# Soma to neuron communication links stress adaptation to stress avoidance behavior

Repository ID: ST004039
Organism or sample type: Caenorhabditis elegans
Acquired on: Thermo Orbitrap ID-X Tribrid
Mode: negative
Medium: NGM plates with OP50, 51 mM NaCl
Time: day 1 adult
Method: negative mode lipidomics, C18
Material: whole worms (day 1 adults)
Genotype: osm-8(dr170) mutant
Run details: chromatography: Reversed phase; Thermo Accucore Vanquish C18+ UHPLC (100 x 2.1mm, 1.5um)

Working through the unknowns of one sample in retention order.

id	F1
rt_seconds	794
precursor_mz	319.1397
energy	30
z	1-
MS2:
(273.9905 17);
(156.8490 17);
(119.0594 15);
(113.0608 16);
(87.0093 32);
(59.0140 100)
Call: Ion formula probably C14H23O8-. The spectrum may be mixed.
Peak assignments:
59.0140 C2H3O2-
87.0093 C3H3O3-
113.0608 C6H9O2-

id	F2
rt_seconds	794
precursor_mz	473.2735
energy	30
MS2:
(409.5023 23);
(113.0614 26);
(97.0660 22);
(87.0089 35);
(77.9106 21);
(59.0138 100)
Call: Formula candidates: C28H41O4S- (59% of fragment height). The spectrum may be mixed.

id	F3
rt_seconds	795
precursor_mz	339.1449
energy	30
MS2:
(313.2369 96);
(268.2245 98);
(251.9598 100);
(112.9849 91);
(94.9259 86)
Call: Ion formula probably C17H23O7-. This ion alone may not settle the call. The spectrum may be mixed.

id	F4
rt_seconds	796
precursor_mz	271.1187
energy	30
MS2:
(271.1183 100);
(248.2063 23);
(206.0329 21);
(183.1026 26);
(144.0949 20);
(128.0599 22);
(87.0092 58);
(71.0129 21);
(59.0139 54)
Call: Composition C13H19O6-; not identified further. A better scan would help confirm this.
Peak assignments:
59.0139 C2H3O2-
71.0129 C3H3O2-
87.0092 C3H3O3- loss of C10H16O3
144.0949 C11H12-•
183.1026 C10H15O3- loss of C3H4O3
271.1183 precursor

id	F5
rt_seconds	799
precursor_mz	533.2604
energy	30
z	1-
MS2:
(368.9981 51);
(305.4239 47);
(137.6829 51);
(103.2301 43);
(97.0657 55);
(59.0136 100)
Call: Ion formula probably C25H41O12-. This ion alone may not settle the call. Some main peaks are unassigned, so the spectrum may be mixed. The spectrum may be mixed.

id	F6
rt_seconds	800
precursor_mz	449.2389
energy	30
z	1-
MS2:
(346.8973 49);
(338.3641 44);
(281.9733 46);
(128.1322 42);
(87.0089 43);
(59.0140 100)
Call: Composition C21H37O10-; not identified further. This ion alone may not settle the call. Some main peaks are unassigned, so the spectrum may be mixed. The spectrum may be mixed.

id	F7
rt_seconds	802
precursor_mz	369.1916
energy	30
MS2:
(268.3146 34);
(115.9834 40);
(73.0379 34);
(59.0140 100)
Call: Composition C19H29O7-; not identified further. This ion alone may not settle the call. The spectrum may be mixed.

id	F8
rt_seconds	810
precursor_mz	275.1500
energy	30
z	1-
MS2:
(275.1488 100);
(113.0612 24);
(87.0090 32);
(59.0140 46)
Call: Likely formula C13H24O6 ([M-H]-, ion C13H23O6-).
Peak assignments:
59.0140 C2H3O2-
87.0090 C3H3O3- loss of C10H20O3
113.0612 C6H9O2- loss of C7H14O4
275.1488 precursor

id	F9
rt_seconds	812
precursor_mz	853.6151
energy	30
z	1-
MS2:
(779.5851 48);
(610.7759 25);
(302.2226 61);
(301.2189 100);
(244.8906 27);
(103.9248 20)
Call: Composition C48H87NO9P-; not identified further. The selected precursor is its M+1 isotope peak.

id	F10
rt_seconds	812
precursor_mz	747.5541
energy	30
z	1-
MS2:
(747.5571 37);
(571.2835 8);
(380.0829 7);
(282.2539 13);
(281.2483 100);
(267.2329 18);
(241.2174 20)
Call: No confident match or formula.

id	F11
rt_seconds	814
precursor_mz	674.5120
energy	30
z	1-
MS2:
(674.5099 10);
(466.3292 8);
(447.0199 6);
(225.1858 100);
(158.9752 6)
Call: Probably PC O-29:1, C37H74NO7P, as [M-H]-.
Peak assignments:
225.1858 C14H25O2-
466.3292 C23H49NO6P-
674.5099 precursor

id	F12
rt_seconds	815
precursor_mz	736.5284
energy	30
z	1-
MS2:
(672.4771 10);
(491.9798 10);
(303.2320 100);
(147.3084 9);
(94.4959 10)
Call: Ion formula probably C42H75NO7P-.

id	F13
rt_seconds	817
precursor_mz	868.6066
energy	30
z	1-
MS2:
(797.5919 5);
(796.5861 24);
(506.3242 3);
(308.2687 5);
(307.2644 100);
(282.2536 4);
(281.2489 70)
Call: Ion formula probably C48H87NO10P-. Class: Glycerophospholipids.
Peak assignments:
281.2489 C18H33O2-
307.2644 C20H35O2-
796.5861 C45H83NO8P- loss of C3H4O2

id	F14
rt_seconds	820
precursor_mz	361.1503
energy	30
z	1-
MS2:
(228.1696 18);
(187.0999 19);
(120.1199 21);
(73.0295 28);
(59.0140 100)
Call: Ion formula probably C16H25O9-. The spectrum may be mixed.
Peak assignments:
59.0140 C2H3O2-
73.0295 C3H5O2-

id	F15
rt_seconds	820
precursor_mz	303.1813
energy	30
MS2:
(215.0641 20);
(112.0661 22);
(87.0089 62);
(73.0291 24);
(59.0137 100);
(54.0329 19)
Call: No annotation. The spectrum may be mixed.

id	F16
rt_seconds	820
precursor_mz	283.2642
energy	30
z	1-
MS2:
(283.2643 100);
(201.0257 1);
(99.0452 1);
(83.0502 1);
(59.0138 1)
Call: Ion formula probably C18H35O2-. Possibly formed in the source.
Peak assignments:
59.0138 C2H3O2-
83.0502 C5H7O-
99.0452 C5H7O2- loss of C13H28
283.2643 precursor

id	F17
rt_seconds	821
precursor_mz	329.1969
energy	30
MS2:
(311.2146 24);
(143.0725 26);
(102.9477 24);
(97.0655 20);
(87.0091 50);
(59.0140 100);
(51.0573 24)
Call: Ion formula probably C17H29O6-. The spectrum may be mixed.
Peak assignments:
59.0140 C2H3O2-
87.0091 C3H3O3-
97.0655 C6H9O-

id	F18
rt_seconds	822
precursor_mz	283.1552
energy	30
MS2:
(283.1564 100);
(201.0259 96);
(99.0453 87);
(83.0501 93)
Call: Composition C15H23O5-; not identified further. A better scan would help confirm this. The spectrum may be mixed.
Peak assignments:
83.0501 C5H7O-
99.0453 C5H7O2- loss of C10H16O3
283.1564 precursor

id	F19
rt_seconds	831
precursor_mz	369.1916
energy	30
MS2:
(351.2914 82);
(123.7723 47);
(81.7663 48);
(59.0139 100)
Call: Composition C19H29O7-; not identified further. This ion alone may not settle the call. The spectrum may be mixed.

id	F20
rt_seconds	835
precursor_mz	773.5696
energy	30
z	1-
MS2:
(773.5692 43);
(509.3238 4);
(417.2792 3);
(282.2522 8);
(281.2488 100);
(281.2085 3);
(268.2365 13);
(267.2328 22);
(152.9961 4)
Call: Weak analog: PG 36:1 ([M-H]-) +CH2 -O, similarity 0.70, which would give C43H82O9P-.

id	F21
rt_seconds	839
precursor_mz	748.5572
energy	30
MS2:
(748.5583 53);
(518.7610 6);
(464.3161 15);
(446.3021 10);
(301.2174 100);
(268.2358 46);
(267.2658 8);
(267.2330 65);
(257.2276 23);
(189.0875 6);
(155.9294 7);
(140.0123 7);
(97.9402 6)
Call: Ion formula probably C41H80O9P-. The spectrum may be mixed.

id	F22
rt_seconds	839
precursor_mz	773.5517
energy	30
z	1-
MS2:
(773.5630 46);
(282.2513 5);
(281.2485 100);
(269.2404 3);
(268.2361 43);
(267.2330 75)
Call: Tentatively CCCCCCC=CCCCCCCCCCC(=O)OCC(COP(=O)(O)OCCNC(=O)CCCCC)OC(=O)CCCCCCCCCCCC or a related isomer (C42H80NO9P, [M-H]-). The selected precursor is its M+1 isotope peak.
